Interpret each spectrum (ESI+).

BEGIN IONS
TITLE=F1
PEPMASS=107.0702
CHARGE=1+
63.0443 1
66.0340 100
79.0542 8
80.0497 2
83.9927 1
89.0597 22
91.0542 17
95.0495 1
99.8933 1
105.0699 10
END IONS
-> The ion is C4H11O3+. Much of the strong signal is not assigned to this ion. It comes off at 307 s.

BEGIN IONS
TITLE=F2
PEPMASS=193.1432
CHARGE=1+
57.0338 6 C3H5O+
59.0494 100 C3H7O+
66.1433 1
169.4155 1
172.5992 1
184.0461 1
END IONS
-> The ion is C9H21O4+. It comes off at 308 s.
Structure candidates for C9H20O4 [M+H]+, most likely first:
- 2-[2-(2-hydroxypropoxy)propoxy]propan-1-ol, CC(O)COC(C)COC(C)CO: 13%
- 2-[2-(3-hydroxypropoxy)propoxy]propan-1-ol, CC(CO)OCC(C)OCCCO: 3%
- none of these: 84%

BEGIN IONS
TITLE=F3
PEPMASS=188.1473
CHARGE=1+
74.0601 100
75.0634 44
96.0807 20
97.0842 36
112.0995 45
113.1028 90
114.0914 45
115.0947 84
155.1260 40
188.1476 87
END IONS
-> The ion is C9H19N2O2+. The selected precursor is its M+1 isotope peak. It comes off at 309 s.

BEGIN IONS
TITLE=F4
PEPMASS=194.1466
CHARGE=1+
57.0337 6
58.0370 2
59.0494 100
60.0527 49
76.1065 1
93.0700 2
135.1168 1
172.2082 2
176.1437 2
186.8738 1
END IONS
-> The ion is C9H21O4+. The selected precursor is its M+1 isotope peak. It comes off at 310 s.

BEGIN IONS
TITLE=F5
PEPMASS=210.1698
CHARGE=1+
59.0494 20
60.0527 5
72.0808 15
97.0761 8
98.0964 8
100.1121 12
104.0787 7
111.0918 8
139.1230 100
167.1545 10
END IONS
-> Ion C9H24NO4+, likely [M+NH4]+ of C9H20O4; structure open. Much of the strong signal is not assigned to this ion. It comes off at 311 s.

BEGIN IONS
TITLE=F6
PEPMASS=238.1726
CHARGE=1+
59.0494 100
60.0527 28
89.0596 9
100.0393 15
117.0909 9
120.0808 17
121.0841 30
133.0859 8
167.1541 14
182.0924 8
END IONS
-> No confident formula. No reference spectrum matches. The spectrum may be mixed. It comes off at 312 s.

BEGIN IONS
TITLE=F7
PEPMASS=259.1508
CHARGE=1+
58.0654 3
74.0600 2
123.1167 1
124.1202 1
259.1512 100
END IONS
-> The ion is C11H24NaO5+. Another ion of the same compound would help confirm this. It comes off at 313 s.

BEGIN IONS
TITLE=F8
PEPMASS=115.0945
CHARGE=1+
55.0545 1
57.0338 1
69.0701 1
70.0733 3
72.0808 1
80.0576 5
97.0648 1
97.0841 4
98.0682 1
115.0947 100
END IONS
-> The ion is C6H12NO+. The selected precursor is its M+1 isotope peak. It comes off at 314 s.

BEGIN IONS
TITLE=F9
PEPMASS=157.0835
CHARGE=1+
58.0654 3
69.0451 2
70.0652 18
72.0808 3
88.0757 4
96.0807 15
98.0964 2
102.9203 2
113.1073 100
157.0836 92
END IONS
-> No confident formula. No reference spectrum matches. It comes off at 315 s.

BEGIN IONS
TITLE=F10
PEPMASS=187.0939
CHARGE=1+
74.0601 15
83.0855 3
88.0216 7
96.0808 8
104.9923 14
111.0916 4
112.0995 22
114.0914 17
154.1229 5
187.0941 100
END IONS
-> Low-mass fragments fit 114.0914 C6H12NO+, 111.0916 C6H11N2+, 96.0808 C6H10N+. No confident formula. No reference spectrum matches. It comes off at 316 s.

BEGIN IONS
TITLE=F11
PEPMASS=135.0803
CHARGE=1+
79.0543 3
91.0542 7 C7H7+
105.0699 8 C8H9+
107.0855 100 C8H11+
109.0648 4 C7H9O+
119.0604 5
135.0804 16 C9H11O+ precursor
END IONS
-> Ion C9H11O+, likely [M+H]+ of C9H10O; structure open. Class: Benzene and substituted derivatives. It comes off at 318 s.
Structure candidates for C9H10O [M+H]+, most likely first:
- 3,4-Dimethylbenzaldehyde, Cc1ccc(C=O)cc1C: 15%
- 2,4-Dimethylbenzaldehyde, Cc1ccc(C=O)c(C)c1: 7%
- 3,5-Dimethylbenzaldehyde, Cc1cc(C)cc(C=O)c1: 4%
- none of these: 74%

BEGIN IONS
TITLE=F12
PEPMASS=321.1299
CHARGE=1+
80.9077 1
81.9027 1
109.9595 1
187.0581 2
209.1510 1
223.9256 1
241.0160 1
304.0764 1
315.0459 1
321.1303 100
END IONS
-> Best ion formula, uncertain: C15H22NaO6+. It comes off at 322 s.

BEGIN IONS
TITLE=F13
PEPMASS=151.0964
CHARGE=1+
69.0448 1
89.0597 100 C4H9O2+ (*CCOCCO)
95.0855 1
107.0702 1
107.0855 1
110.0713 2
111.0789 2
123.0802 1
133.0858 1
151.0974 5 C6H15O4+ precursor
END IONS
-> [M+H]+ of C6H14O4, probably Triethylene glycol, OCCOCCOCCO. Class: Organooxygen compounds. It comes off at 322 s.
Structure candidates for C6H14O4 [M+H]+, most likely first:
- Triethylene glycol, OCCOCCOCCO: 81%
- none of these: 19%

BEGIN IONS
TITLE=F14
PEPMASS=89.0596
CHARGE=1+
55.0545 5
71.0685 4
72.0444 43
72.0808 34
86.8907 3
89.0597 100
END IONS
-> Best ion formula, uncertain: C4H9O2+. Possibly formed in the source. It comes off at 322 s.

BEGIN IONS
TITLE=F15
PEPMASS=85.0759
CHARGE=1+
58.0654 14 C3H8N+
68.0496 12 C4H6N+
85.0760 100 C4H9N2+ precursor
END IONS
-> Ion C4H9N2+, likely [M+H]+ of C4H8N2; structure open. It comes off at 324 s.
Structure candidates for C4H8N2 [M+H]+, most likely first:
- 4-aminobutanenitrile, N#CCCCN: 6%
- 2-methylpropane-1,3-diimine, CC(C=N)C=N: 4%
- none of these: 90%

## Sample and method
Species: Mus musculus
Instrument: Thermo Exactive Plus Orbitrap
Material: bone marrow-derived macrophages
Treatment: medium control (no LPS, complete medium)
Genotype: wild type
Method: HILIC, positive mode
Time: 9 h
Sample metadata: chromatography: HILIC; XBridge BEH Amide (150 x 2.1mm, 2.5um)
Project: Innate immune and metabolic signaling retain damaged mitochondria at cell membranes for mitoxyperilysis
